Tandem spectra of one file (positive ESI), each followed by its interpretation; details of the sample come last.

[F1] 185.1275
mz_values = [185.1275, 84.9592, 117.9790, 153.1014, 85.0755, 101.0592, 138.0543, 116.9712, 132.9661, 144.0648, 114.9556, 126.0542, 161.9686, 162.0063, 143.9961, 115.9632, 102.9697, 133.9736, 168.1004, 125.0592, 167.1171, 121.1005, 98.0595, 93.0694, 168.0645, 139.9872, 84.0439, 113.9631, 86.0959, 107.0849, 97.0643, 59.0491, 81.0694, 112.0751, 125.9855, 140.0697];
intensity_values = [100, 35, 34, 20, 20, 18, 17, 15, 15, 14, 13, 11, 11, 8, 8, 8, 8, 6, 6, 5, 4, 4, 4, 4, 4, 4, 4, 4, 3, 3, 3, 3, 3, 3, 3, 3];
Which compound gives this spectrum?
The ion is C9H17N2O2+. Another ion of the same compound would help confirm this. tR 1.5 min.

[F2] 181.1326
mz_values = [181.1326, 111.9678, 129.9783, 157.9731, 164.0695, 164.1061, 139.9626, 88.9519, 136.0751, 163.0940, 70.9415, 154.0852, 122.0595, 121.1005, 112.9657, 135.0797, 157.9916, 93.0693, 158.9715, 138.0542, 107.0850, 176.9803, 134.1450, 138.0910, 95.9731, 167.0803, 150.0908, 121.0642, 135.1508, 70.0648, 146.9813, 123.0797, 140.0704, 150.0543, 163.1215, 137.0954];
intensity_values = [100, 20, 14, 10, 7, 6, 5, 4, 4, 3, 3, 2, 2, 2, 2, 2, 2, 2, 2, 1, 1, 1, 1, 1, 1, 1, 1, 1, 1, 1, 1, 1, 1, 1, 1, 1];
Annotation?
Tentative composition C10H17N2O+. Another ion of the same compound would help confirm this. tR 1.5 min.

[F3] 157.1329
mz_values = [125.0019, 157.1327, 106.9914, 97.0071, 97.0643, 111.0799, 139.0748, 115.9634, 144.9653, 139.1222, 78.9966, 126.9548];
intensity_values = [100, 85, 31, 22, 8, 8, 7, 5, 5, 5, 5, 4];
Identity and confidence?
Tentative composition C8H17N2O+. This spectrum alone may not be enough to confirm it. Some main peaks are unassigned, so the spectrum may be mixed. tR 1.5 min.

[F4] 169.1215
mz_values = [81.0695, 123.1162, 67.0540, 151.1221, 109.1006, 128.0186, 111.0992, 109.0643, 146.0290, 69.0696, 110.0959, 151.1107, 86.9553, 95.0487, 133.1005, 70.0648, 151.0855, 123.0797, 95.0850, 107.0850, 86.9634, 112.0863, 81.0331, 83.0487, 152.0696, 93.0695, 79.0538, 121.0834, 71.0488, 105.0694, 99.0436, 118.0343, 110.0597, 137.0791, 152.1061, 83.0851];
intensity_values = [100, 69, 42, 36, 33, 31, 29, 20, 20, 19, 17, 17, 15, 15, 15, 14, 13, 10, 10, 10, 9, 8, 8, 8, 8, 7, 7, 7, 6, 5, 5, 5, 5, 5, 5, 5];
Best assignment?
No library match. Formula: undetermined. Precursor loses H2O to 151.1107, 2 H2O to 133.1005, CH2O2 to 123.1162, C2H4O2 to 109.1006. By mass alone: 151.1107 C10H15O+, 123.1162 C9H15+, 123.0797 C8H11O+, 112.0863 C5H10N3+, 110.0959 C7H12N+, 110.0597 C6H8NO+, 109.1006 C8H13+, 109.0643 C7H9O+, 107.0850 C8H11+, 99.0436 C5H7O2+, 95.0850 C7H11+, 95.0487 C6H7O+, 93.0695 C7H9+, 83.0487 C5H7O+, 81.0695 C6H9+, 81.0331 C5H5O+, 79.0538 C6H7+, 71.0488 C4H7O+, 69.0696 C5H9+, 67.0540 C5H7+. tR 1.5 min.

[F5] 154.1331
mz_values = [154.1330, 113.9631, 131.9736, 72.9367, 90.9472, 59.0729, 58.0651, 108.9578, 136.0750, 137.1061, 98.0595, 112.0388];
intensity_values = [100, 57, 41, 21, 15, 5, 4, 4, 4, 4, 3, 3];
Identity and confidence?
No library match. Formula: undetermined. By mass alone: 137.1061 C8H13N2+, 58.0651 C3H8N+. tR 2.0 min.

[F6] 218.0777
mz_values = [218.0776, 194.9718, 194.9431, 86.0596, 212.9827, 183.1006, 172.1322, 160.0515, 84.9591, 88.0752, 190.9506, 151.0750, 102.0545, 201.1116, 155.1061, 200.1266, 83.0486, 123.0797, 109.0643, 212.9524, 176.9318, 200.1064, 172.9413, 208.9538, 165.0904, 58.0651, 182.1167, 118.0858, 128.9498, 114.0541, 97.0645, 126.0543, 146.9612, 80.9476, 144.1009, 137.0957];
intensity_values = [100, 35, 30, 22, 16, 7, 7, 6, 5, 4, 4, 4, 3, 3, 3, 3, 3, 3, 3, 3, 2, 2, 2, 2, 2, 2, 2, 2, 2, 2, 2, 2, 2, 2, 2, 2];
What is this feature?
The ion is C10H13NNaO3+. Another ion of the same compound would help confirm this. tR 2.0 min.

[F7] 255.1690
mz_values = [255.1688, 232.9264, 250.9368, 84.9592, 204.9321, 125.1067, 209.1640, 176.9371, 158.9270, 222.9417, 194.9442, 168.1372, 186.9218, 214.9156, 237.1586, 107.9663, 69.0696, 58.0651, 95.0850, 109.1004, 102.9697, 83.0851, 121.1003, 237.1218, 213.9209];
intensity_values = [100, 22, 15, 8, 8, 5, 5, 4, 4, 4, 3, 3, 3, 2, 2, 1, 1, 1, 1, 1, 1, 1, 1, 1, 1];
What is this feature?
Tentative composition C13H23N2O3+. Another ion of the same compound would help confirm this. tR 2.1 min.

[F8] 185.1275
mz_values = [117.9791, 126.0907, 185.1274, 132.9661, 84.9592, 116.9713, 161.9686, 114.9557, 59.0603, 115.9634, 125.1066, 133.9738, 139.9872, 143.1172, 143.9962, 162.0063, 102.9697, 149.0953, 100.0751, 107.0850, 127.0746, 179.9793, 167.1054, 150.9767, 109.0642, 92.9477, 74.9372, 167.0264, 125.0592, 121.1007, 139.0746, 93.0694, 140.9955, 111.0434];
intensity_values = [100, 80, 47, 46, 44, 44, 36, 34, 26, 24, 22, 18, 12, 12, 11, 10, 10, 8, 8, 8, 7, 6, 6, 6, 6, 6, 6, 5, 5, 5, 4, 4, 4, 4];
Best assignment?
Tentative composition C9H17N2O2+. Some main peaks are unassigned, so the spectrum may be mixed. tR 2.1 min.

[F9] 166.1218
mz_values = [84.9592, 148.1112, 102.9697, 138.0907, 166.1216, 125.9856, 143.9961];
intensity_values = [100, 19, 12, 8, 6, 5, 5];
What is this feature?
The ion is C10H16NO+. Some main peaks are unassigned, so the spectrum may be mixed. tR 2.2 min.

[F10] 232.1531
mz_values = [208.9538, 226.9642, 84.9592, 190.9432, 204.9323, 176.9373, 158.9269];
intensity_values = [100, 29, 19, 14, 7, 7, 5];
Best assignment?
The ion is C11H22NO4+. This scan alone may not settle the call. Some main peaks are unassigned, so the spectrum may be mixed. tR 2.2 min.

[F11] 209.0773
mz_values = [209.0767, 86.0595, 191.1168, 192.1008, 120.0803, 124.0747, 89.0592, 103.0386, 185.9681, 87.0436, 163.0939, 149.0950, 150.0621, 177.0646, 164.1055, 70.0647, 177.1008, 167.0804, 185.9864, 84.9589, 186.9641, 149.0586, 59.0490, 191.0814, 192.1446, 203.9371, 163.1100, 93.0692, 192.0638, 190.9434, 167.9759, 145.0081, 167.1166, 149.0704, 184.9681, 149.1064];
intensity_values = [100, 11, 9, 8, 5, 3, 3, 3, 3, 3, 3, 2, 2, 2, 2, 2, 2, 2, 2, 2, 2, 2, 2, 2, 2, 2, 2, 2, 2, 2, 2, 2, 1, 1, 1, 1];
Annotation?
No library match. Formula: undetermined. By mass alone: 167.0804 C8H11N2O2+, 103.0386 C4H7O3+, 93.0692 C7H9+, 89.0592 C4H9O2+, 87.0436 C4H7O2+, 86.0595 C4H8NO+, 59.0490 C3H7O+. Commonly read as 89.0592 (polyethylene glycol unit), though other structures fit. tR 2.2 min.

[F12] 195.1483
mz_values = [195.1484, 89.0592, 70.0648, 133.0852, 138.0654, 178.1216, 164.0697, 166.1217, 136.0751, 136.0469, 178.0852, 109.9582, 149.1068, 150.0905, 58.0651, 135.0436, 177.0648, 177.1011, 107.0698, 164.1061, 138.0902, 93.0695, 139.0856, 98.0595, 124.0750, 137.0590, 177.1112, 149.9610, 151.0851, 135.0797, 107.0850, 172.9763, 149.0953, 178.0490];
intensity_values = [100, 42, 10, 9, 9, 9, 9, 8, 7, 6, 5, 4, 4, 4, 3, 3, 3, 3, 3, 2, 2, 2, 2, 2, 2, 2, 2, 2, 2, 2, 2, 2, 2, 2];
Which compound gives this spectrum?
Tentative composition C11H19N2O+. Another ion of the same compound would help confirm this. tR 2.2 min.

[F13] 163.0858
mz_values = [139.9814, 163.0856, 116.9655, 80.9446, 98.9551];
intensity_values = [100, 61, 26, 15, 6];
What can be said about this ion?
Tentative composition C9H11N2O+. This spectrum alone may not be enough to confirm it. tR 2.4 min.

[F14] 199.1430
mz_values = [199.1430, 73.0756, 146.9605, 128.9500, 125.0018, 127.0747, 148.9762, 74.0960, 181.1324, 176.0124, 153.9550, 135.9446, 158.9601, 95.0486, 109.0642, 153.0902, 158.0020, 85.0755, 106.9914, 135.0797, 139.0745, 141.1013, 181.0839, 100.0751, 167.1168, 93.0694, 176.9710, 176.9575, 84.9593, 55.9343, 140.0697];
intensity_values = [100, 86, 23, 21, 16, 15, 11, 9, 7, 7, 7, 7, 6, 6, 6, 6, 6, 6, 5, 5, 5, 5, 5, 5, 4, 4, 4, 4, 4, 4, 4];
ion = ["C10H19N2O2+ precursor", "C3H9N2+", "", "", "", "C7H11O2+", "", "C4H12N+", "C10H17N2O+", "", "", "", "", "C6H7O+", "C7H9O+", "C9H13O2+", "", "C4H9N2+", "", "C9H11O+", "C8H11O2+", "C7H13N2O+", "", "C5H10NO+", "C9H15N2O+", "C7H9+", "", "", "", "", "C7H10NO2+"]
Identity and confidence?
Tentative composition C10H19N2O2+. Estimated probability 0.83. tR 2.4 min.

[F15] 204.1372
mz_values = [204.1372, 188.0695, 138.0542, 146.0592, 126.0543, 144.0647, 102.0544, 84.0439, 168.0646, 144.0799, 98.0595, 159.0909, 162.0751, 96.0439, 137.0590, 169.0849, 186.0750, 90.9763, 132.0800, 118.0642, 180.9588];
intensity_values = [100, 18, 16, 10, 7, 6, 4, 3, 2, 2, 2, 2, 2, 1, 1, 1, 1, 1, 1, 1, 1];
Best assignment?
Tentative composition C13H18NO+. Another ion of the same compound would help confirm this. tR 2.4 min.

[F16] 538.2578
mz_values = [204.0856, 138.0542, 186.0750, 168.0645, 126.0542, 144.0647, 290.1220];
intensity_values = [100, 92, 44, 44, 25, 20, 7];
ion = ["C8H14NO5+", "C7H8NO2+", "C8H12NO4+", "C8H10NO3+", "C6H8NO2+", "C6H10NO3+", "C12H20NO7+"]
Annotation?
Tentative composition C22H40N3O12+. Another ion of the same compound would help confirm this. Estimated probability 0.62. tR 2.4 min.

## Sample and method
Source given for the study: environmental samples
Preparation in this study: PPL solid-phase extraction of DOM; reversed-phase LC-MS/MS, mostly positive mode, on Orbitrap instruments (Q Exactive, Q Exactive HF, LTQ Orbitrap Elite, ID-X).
This injection: extract: PPL solid-phase extraction; method: laboratory 30; material: algae extract
Dataset: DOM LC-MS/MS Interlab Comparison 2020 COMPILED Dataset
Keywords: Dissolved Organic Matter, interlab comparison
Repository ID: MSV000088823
